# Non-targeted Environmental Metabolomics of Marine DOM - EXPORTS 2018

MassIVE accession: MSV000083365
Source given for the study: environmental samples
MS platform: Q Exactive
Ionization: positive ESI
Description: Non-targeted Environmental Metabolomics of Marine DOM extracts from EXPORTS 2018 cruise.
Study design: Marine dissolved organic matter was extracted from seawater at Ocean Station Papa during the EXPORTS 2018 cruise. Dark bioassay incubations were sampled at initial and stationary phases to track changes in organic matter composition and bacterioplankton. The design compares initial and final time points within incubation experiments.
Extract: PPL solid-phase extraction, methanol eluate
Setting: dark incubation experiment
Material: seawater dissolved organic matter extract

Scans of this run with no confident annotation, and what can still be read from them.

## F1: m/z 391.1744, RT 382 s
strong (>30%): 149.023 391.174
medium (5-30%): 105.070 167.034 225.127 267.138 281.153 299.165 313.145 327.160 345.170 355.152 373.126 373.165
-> C21H27O7+; most likely C21H26O7 as [M+H]+. No structure assigned.
Possible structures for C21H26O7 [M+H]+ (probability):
  Salvinorin B, COC(=O)C1CC(O)C(=O)C2C1(C)CCC1C(=O)OC(c3ccoc3)CC12C 18%
  something else 82%
Peaks:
  105.070 = C8H9+
  149.023 = C8H5O3+
  167.034 = C8H7O4+
  225.127 = C16H17O+
  267.138 = C18H19O2+
  281.153 = C19H21O2+
  299.165 = C19H23O3+ loss of C2H4O4
  313.145 = C19H21O4+ loss of C2H6O3
  327.160 = C20H23O4+ loss of CH2O2 + H2O
  345.170 = C20H25O5+ loss of CH2O2
  373.165 = C21H25O6+ loss of H2O
  391.174 = C21H27O7+ precursor

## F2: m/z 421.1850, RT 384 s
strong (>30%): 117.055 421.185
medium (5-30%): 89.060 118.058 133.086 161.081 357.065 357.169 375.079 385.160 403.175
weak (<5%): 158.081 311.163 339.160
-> C22H29O8+; most likely C22H28O8 as [M+H]+. No structure assigned. A better scan would help confirm this.
Peaks:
  89.060 = C4H9O2+
  117.055 = C5H9O3+
  133.086 = C6H13O3+
  161.081 = C7H13O4+
  339.160 = C21H23O4+ loss of CH6O4
  357.169 = C21H25O5+ loss of CH2O2 + H2O
  403.175 = C22H27O7+ loss of H2O
  421.185 = C22H29O8+ precursor

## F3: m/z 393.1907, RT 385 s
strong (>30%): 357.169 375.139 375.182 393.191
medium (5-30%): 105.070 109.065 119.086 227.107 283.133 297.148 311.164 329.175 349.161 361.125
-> C21H29O7+; most likely C21H28O7 as [M+H]+. No structure assigned.
Peaks:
  105.070 = C8H9+
  109.065 = C7H9O+
  119.086 = C9H11+
  227.107 = C15H15O2+
  283.133 = C18H19O3+
  297.148 = C19H21O3+ loss of C2H8O4
  311.164 = C20H23O3+ loss of CH6O4
  329.175 = C20H25O4+ loss of CH2O2 + H2O
  357.169 = C21H25O5+ loss of 2 H2O
  393.191 = C21H29O7+ precursor
